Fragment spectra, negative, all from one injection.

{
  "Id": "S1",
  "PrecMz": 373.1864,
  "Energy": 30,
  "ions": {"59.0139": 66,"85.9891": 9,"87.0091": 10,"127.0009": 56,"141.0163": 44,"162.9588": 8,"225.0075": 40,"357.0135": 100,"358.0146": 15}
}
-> Best ion formula, uncertain: C18H29O8-. A better scan would help confirm this. Some main peaks are unassigned, so the spectrum may be mixed. The spectrum may be mixed. It comes off at 0.7 min.

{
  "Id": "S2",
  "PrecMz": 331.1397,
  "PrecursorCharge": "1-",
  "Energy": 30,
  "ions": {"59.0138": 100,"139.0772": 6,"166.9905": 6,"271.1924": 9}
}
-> Best ion formula, uncertain: C15H23O8-. The spectrum may be mixed. It comes off at 0.7 min.
Annotated peaks: 139.0772: C8H11O2- (loss of C7H12O6); 59.0138: C2H3O2-

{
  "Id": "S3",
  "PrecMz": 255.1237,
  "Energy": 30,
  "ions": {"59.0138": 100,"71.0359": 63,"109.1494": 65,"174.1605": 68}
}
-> The ion is C13H19O5-. A better scan would help confirm this. The spectrum may be mixed. It comes off at 0.7 min.

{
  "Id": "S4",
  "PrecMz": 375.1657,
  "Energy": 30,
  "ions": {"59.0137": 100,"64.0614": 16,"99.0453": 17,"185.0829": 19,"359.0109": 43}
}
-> Best ion formula, uncertain: C17H27O9-. The spectrum may be mixed. It comes off at 0.7 min.
Annotated peaks: 99.0453: C5H7O2-; 59.0137: C2H3O2-

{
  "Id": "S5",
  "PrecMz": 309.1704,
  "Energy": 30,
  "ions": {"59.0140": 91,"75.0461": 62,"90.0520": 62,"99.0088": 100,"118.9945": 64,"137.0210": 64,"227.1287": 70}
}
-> Best ion formula, uncertain: C17H25O5-. The spectrum may be mixed. It comes off at 0.8 min.
Annotated peaks: 227.1287: C12H19O4- (loss of C5H6O); 99.0088: C4H3O3-; 59.0140: C2H3O2-

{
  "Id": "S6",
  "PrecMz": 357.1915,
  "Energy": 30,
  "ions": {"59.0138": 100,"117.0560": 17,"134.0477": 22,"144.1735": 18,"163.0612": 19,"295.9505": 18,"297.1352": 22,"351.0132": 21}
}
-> The ion is C18H29O7-. A better scan would help confirm this. The spectrum may be mixed. It comes off at 0.7 min.
Annotated peaks: 297.1352: C15H21O6- (loss of C3H8O); 163.0612: C6H11O5- (loss of C12H18O2); 117.0560: C5H9O3-; 59.0138: C2H3O2-

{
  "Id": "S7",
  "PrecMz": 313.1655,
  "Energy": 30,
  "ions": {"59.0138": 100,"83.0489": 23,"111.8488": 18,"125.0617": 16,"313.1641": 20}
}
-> Best ion formula, uncertain: C16H25O6-. The spectrum may be mixed. It comes off at 0.7 min.
Annotated peaks: 313.1641: C16H25O6- precursor; 125.0617: C7H9O2- (loss of C9H16O4); 59.0138: C2H3O2-

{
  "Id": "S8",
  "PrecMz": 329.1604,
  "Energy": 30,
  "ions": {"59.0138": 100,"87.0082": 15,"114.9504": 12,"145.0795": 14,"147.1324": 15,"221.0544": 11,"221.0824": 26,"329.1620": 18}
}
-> Best ion formula, uncertain: C16H25O7-. A better scan would help confirm this. The spectrum may be mixed. It comes off at 0.7 min.
Annotated peaks: 329.1620: C16H25O7- precursor; 87.0082: C3H3O3-; 59.0138: C2H3O2-

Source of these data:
Source: Caenorhabditis elegans
MS platform: Thermo Orbitrap ID-X Tribrid
Run details: method: negative mode lipidomics, C18; time: day 1 adult; genotype: osm-8(dr170) mutant; material: whole worms (day 1 adults); medium: NGM plates with OP50, 51 mM NaCl; sample source: C.Elegans tissue
Study: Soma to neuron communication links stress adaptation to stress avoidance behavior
